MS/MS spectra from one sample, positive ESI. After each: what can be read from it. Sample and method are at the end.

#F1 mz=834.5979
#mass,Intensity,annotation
184.0521,810,
650.5847,118,
651.6682,97,
773.6938,87,
774.6263,753,
775.5850,999,C46H82NO6P+•
Result: Tentative composition C48H85NO8P+. This scan alone may not settle the call. Eluted at 19.8 min.

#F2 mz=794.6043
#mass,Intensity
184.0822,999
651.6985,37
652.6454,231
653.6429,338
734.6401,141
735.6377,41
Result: Tentative composition C46H85NO7P+. Eluted at 20.7 min.

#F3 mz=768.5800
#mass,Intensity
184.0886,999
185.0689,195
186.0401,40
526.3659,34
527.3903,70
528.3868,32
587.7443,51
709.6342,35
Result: Tentative composition C44H81NO7P+. What was isolated is the M+2 isotope of that ion. Eluted at 19.8 min.

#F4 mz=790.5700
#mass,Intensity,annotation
146.9819,202,C2H5NaO4P+
585.5241,179,C39H69O3+
586.5277,38,
607.5067,447,
608.5099,95,
731.4987,999,C41H73NaO7P+ (C3H9N lost)
732.5028,234,
790.5731,147,C44H82NNaO7P+ (precursor)
Result: Ion C44H82NNaO7P+, likely [M+Na]+ of C44H82NO7P; structure open. Class: Glycerophospholipids. Eluted at 20.0 min.

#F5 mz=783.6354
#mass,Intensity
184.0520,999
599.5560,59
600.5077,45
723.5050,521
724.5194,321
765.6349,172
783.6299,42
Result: Tentative composition C45H88N2O6P+. This scan alone may not settle the call. Eluted at 20.8 min.

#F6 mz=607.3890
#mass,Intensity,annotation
439.2027,244,C26H32O4P+
495.2654,999,C30H40O4P+
551.3284,266,C34H48O4P+ (C4H8 lost)
Result: Ion C38H56O4P+, likely [M+H]+ of C38H55O4P; structure open. Eluted at 21.2 min.
Candidates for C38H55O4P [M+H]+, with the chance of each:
- CC(C)(C)c1ccc(OP(=O)(Oc2ccc(C(C)(C)C)cc2C(C)(C)C)Oc2ccc(C(C)(C)C)cc2C(C)(C)C)cc1 (in silico): 16%
- (2-tert-butylphenyl) bis(2,4-ditert-butylphenyl) phosphate, CC(C)(C)c1ccc(OP(=O)(Oc2ccccc2C(C)(C)C)Oc2ccc(C(C)(C)C)cc2C(C)(C)C)c(C(C)(C)C)c1: 4%
- something else: 80%

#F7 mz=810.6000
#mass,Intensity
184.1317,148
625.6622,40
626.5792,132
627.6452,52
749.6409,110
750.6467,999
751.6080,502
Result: Tentative composition C46H85NO8P+. Much of the strong signal is not assigned to this ion. Eluted at 20.9 min.

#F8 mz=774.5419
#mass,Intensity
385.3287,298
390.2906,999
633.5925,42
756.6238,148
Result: The ion is C45H77NO7P+. Class: Glycerophospholipids. This scan alone may not settle the call. Eluted at 19.9 min.

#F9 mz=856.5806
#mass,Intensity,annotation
146.9817,382,C2H5NaO4P+
513.2377,48,C27H39NaO6P+
651.5344,191,C43H71O4+
673.5159,999,
797.5093,124,C45H75NaO8P+ (C3H9N lost)
Result: A weak lead: PC 40:6, C48H84NO8P, [M+Na]+. Eluted at 20.3 min.

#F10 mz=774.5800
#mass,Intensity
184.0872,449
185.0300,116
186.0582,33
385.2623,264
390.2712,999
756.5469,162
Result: Tentative composition C46H81NO6P+. This scan alone may not settle the call. Eluted at 20.0 min.

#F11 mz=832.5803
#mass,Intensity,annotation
146.9817,474,C2H5NaO4P+
341.3048,87,C21H41O3+
489.2372,50,C25H39NaO6P+
627.5341,159,C41H71O4+
649.5159,999,
773.5082,128,C43H75NaO8P+ (C3H9N lost)
Result: A weak lead: PC 38:4, C46H84NO8P, [M+Na]+. Eluted at 20.8 min.

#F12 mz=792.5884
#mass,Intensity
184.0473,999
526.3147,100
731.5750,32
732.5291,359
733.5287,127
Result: Tentative composition C46H83NO7P+. This scan alone may not settle the call. Much of the strong signal is not assigned to this ion. Eluted at 19.9 min.

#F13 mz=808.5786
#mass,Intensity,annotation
146.9818,910,C2H5NaO4P+
184.0733,94,
465.2375,57,C23H39NaO6P+
603.5343,479,C39H71O4+
625.5159,999,
749.5093,282,C41H75NaO8P+ (C3H9N lost)
808.5833,109,C44H84NNaO8P+ (precursor)
Result: Ion C44H84NNaO8P+, likely [M+Na]+ of C44H84NO8P; structure open. Class: Glycerophospholipids. Eluted at 21.0 min.

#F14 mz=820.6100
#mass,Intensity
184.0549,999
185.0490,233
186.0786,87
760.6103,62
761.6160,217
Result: Tentative composition C48H85NO7P+. What was isolated is the M+2 isotope of that ion. Eluted at 19.7 min.

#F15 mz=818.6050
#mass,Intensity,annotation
184.0848,802,
635.5966,139,C41H79O4+
759.5926,999,C46H82NO5P+•
Result: Ion C48H85NO7P+, likely [M+H]+ of C48H84NO7P; structure open. This scan alone may not settle the call. Eluted at 19.8 min.

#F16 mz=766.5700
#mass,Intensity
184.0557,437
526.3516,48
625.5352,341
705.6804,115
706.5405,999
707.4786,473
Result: Tentative composition C44H81NO7P+. This scan alone may not settle the call. Much of the strong signal is not assigned to this ion. Eluted at 19.9 min.

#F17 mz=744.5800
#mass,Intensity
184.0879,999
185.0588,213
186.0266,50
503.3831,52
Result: A weak lead: PC O-34:3, C42H80NO7P, [M+H]+. What was isolated is the M+2 isotope of that ion. Eluted at 20.0 min.

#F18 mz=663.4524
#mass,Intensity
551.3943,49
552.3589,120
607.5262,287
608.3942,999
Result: The ion is C42H64O4P+. This scan alone may not settle the call. Eluted at 21.2 min.

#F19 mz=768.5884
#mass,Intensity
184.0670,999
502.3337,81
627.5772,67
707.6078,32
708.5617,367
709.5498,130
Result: Tentative composition C44H83NO7P+. Much of the strong signal is not assigned to this ion. Eluted at 20.3 min.

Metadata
Organism: Homo sapiens
Instrument: LTQ Velos ETD
Run details: method: LC-MS/MS lipidomics, positive mode; material: blood plasma
Title: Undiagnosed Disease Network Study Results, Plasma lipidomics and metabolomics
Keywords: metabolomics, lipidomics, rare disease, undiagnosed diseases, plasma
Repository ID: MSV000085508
